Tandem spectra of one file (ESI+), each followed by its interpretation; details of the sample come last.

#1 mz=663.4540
495.2662 999 C30H40O4P+
607.3916 481 C38H56O4P+ loss of C4H8
327.0781 457 C18H16O4P+
663.4542 383 precursor
551.3289 338 C34H48O4P+
439.2037 221 C26H32O4P+
383.1409 143 C22H24O4P+
297.3427 35
608.2559 31
[M+H]+ of C42H63O4P, probably Tris(2,4-di-tert-butylphenyl)phosphate, CC(C)(C)c1ccc(OP(=O)(Oc2ccc(C(C)(C)C)cc2C(C)(C)C)Oc2ccc(C(C)(C)C)cc2C(C)(C)C)c(C(C)(C)C)c1. Class: Organic phosphoric acids and derivatives. RT = 1072 s.
Structure candidates for C42H63O4P [M+H]+, most likely first: Tris(2,4-di-tert-butylphenyl)phosphate, CC(C)(C)c1ccc(OP(=O)(Oc2ccc(C(C)(C)C)cc2C(C)(C)C)Oc2ccc(C(C)(C)C)cc2C(C)(C)C)c(C(C)(C)C)c1: 0.76; tris(3,5-ditert-butylphenyl) phosphate, CC(C)(C)c1cc(OP(=O)(Oc2cc(C(C)(C)C)cc(C(C)(C)C)c2)Oc2cc(C(C)(C)C)cc(C(C)(C)C)c2)cc(C(C)(C)C)c1: 0.04; other: 0.20

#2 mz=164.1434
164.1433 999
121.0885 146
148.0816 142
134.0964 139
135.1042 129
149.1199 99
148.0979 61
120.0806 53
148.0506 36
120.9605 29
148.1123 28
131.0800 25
Composition C11H18N+; not identified further. A better scan would help confirm this. RT = 1073 s

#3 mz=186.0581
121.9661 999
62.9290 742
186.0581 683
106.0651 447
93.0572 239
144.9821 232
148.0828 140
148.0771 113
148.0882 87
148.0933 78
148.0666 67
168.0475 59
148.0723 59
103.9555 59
Reads as metal adduct ion. RT = 1074 s

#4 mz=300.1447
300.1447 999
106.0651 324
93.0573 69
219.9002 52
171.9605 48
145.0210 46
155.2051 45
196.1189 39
Tentative formulas, best first: C14H22NO6+ (score 0.18, explains 44%). By mass alone: 106.0651 C7H8N+. RT = 1075 s

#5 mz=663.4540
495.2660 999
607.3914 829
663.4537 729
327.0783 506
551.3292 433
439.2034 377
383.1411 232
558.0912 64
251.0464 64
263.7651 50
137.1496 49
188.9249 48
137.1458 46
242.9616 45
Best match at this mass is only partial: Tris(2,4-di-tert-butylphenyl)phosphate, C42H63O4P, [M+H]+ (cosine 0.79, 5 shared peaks). Tentative formulas, best first: C42H64O4P+ (score 0.67, explains 70%). If right, neutral C42H63O4P, [M+H]+. Under C42H64O4P+: assigned ions: 607.3914 C38H56O4P+, 551.3292 C34H48O4P+, 495.2660 C30H40O4P+, 439.2034 C26H32O4P+, 383.1411 C22H24O4P+, 327.0783 C18H16O4P+, 251.0464 C12H12O4P+. Precursor loses C4H8 to 607.3914. RT = 1075 s

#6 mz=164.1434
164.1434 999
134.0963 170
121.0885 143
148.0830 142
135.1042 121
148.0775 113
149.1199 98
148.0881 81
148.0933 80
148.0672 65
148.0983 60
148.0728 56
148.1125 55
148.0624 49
Composition C11H18N+; not identified further. RT = 1077 s

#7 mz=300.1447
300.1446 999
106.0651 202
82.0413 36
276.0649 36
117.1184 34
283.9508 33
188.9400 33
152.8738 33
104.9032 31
Tentative formulas, best first: C14H22NO6+ (score 0.11, explains 37%). By mass alone: 106.0651 C7H8N+. RT = 1077 s

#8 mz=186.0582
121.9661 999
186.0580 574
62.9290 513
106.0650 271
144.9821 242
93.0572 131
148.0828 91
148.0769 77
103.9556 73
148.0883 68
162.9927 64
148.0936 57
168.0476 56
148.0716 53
Reads as metal adduct ion. RT = 1078 s

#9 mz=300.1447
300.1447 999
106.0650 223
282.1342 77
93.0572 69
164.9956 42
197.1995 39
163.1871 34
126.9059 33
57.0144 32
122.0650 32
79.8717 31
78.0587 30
Tentative formulas, best first: C14H22NO6+ (score 0.45, explains 30%). Precursor loses H2O to 282.1342. By mass alone: 106.0650 C7H8N+. RT = 1081 s

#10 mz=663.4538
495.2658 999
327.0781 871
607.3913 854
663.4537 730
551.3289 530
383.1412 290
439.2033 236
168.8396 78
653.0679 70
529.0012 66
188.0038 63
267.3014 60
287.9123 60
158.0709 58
Tentative formulas, best first: C42H64O4P+ (score 0.63, explains 70%). If right, neutral C42H63O4P, [M+H]+. Under C42H64O4P+: fragments: 607.3913 C38H56O4P+, 551.3289 C34H48O4P+, 495.2658 C30H40O4P+, 439.2033 C26H32O4P+, 383.1412 C22H24O4P+, 327.0781 C18H16O4P+. Precursor loses C4H8 to 607.3913. RT = 1081 s

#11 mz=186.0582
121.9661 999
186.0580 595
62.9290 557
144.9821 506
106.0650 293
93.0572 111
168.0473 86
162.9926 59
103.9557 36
Reads as metal adduct ion. RT = 1082 s

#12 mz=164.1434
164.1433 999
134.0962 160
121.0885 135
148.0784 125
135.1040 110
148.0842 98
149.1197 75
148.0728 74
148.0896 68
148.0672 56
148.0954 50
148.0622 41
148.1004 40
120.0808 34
Composition C11H18N+; not identified further. RT = 1084 s

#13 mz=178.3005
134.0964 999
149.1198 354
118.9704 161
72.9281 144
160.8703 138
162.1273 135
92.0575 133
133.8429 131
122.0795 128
Unassigned. RT = 1088 s

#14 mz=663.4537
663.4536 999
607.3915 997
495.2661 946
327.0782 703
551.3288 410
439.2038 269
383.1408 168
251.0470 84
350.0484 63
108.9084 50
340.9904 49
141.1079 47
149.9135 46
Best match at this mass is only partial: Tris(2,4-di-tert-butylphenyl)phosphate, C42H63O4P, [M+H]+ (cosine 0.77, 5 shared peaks). Tentative formulas, best first: C42H64O4P+ (score 0.61, explains 85%). If right, neutral C42H63O4P, [M+H]+. Under C42H64O4P+: assigned ions: 607.3915 C38H56O4P+, 551.3288 C34H48O4P+, 495.2661 C30H40O4P+, 439.2038 C26H32O4P+, 383.1408 C22H24O4P+, 327.0782 C18H16O4P+, 251.0470 C12H12O4P+. Precursor loses C4H8 to 607.3915. RT = 1089 s

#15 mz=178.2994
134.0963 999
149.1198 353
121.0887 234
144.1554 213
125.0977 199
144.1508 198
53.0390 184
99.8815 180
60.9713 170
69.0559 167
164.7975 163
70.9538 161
Not annotated. RT = 1091 s

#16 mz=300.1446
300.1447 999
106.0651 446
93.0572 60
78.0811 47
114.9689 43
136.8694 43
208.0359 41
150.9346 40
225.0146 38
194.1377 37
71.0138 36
Tentative formulas, best first: C14H22NO6+ (score 0.11, explains 36%). By mass alone: 106.0651 C7H8N+. RT = 1092 s

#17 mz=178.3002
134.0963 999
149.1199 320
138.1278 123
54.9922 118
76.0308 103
Not annotated. RT = 1094 s

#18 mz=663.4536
495.2660 999 C30H40O4P+
607.3914 524 C38H56O4P+ loss of C4H8
327.0782 515 C18H16O4P+
551.3287 468 C34H48O4P+
663.4542 435 precursor
439.2035 319 C26H32O4P+
383.1409 148 C22H24O4P+
495.2385 43
151.9913 41
656.0327 36
251.0470 33
142.9706 33
242.1923 33
549.3370 33
[M+H]+ of C42H63O4P, probably Tris(2,4-di-tert-butylphenyl)phosphate, CC(C)(C)c1ccc(OP(=O)(Oc2ccc(C(C)(C)C)cc2C(C)(C)C)Oc2ccc(C(C)(C)C)cc2C(C)(C)C)c(C(C)(C)C)c1. Class: Organic phosphoric acids and derivatives. RT = 1095 s.
Structure candidates for C42H63O4P [M+H]+, most likely first: Tris(2,4-di-tert-butylphenyl)phosphate, CC(C)(C)c1ccc(OP(=O)(Oc2ccc(C(C)(C)C)cc2C(C)(C)C)Oc2ccc(C(C)(C)C)cc2C(C)(C)C)c(C(C)(C)C)c1: 0.76; tris(3,5-ditert-butylphenyl) phosphate, CC(C)(C)c1cc(OP(=O)(Oc2cc(C(C)(C)C)cc(C(C)(C)C)c2)Oc2cc(C(C)(C)C)cc(C(C)(C)C)c2)cc(C(C)(C)C)c1: 0.04; other: 0.20

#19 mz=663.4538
495.2660 999 C30H40O4P+
327.0782 660 C18H16O4P+
607.3913 591 C38H56O4P+ loss of C4H8
663.4536 539 precursor
551.3289 506 C34H48O4P+
439.2034 214 C26H32O4P+
383.1406 170 C22H24O4P+
404.4232 68
147.9966 64
173.1251 54
318.3064 53
298.0002 52
270.1213 52
[M+H]+ of C42H63O4P, probably Tris(2,4-di-tert-butylphenyl)phosphate, CC(C)(C)c1ccc(OP(=O)(Oc2ccc(C(C)(C)C)cc2C(C)(C)C)Oc2ccc(C(C)(C)C)cc2C(C)(C)C)c(C(C)(C)C)c1. Class: Organic phosphoric acids and derivatives. RT = 1098 s.
Structure candidates for C42H63O4P [M+H]+, most likely first: Tris(2,4-di-tert-butylphenyl)phosphate, CC(C)(C)c1ccc(OP(=O)(Oc2ccc(C(C)(C)C)cc2C(C)(C)C)Oc2ccc(C(C)(C)C)cc2C(C)(C)C)c(C(C)(C)C)c1: 0.76; tris(3,5-ditert-butylphenyl) phosphate, CC(C)(C)c1cc(OP(=O)(Oc2cc(C(C)(C)C)cc(C(C)(C)C)c2)Oc2cc(C(C)(C)C)cc(C(C)(C)C)c2)cc(C(C)(C)C)c1: 0.04; other: 0.20

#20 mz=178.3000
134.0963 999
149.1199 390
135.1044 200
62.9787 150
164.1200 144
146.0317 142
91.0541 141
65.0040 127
No annotation. RT = 1099 s

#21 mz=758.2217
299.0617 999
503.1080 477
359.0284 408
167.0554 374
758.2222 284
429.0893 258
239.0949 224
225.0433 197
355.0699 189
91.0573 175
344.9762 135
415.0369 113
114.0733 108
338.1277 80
Reads as siloxane background ion. RT = 1101 s

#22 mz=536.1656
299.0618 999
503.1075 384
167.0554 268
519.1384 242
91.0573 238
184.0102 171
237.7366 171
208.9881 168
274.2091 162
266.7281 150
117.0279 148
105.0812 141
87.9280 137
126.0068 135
Reads as siloxane background ion. A better scan would help confirm this. RT = 1101 s

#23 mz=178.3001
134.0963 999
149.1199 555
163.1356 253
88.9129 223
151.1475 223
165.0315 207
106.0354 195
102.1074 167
Not annotated. RT = 1102 s

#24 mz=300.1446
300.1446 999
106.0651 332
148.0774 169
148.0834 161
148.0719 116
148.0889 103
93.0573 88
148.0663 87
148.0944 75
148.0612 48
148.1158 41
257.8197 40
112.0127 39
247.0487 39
By mass alone: 106.0651 C7H8N+. RT = 1102 s

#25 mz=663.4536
495.2661 999 C30H40O4P+
607.3915 821 C38H56O4P+ loss of C4H8
663.4538 796 precursor
327.0781 660 C18H16O4P+
551.3292 574 C34H48O4P+
439.2034 242 C26H32O4P+
383.1414 223 C22H24O4P+
302.0479 60
471.5255 58
259.9937 54
116.9799 50
124.0247 48
192.8231 47
548.6693 47
[M+H]+ of C42H63O4P, probably Tris(2,4-di-tert-butylphenyl)phosphate, CC(C)(C)c1ccc(OP(=O)(Oc2ccc(C(C)(C)C)cc2C(C)(C)C)Oc2ccc(C(C)(C)C)cc2C(C)(C)C)c(C(C)(C)C)c1. RT = 1103 s.
Structure candidates for C42H63O4P [M+H]+, most likely first: Tris(2,4-di-tert-butylphenyl)phosphate, CC(C)(C)c1ccc(OP(=O)(Oc2ccc(C(C)(C)C)cc2C(C)(C)C)Oc2ccc(C(C)(C)C)cc2C(C)(C)C)c(C(C)(C)C)c1: 0.75; tris(3,5-ditert-butylphenyl) phosphate, CC(C)(C)c1cc(OP(=O)(Oc2cc(C(C)(C)C)cc(C(C)(C)C)c2)Oc2cc(C(C)(C)C)cc(C(C)(C)C)c2)cc(C(C)(C)C)c1: 0.04; other: 0.21

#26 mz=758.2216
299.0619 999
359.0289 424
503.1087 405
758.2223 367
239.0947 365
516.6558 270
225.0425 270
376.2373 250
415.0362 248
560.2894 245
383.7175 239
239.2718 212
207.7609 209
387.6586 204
Reads as siloxane background ion. A better scan would help confirm this. RT = 1104 s

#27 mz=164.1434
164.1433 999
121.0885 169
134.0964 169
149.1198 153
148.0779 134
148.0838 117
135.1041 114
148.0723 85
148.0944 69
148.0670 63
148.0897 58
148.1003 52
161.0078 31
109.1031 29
Composition C11H18N+; not identified further. A better scan would help confirm this. RT = 1105 s

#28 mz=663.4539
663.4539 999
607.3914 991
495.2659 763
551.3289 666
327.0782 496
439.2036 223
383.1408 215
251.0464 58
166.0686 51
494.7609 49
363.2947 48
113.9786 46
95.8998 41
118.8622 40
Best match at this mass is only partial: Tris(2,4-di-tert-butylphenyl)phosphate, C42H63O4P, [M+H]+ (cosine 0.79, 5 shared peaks). Tentative formulas, best first: C42H64O4P+ (score 0.66, explains 78%). If right, neutral C42H63O4P, [M+H]+. Under C42H64O4P+: peaks explained: 607.3914 C38H56O4P+, 551.3289 C34H48O4P+, 495.2659 C30H40O4P+, 439.2036 C26H32O4P+, 383.1408 C22H24O4P+, 327.0782 C18H16O4P+, 251.0464 C12H12O4P+. Precursor loses C4H8 to 607.3914. RT = 1106 s

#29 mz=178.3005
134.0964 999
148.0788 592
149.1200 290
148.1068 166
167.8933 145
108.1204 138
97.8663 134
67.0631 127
Unassigned. RT = 1108 s

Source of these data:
Species: Escherichia coli
MS platform: Orbitrap Fusion Lumos
Preparation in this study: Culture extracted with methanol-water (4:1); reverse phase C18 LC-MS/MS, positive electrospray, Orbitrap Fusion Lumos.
Material: bacterial culture
Extract: methanol-water (4:1)
Strain: BL21(DE3)
Treatment: untreated
Genotype: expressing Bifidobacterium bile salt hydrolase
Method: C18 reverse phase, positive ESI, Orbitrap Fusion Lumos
Bile acid set: conjugated (TG)
Project: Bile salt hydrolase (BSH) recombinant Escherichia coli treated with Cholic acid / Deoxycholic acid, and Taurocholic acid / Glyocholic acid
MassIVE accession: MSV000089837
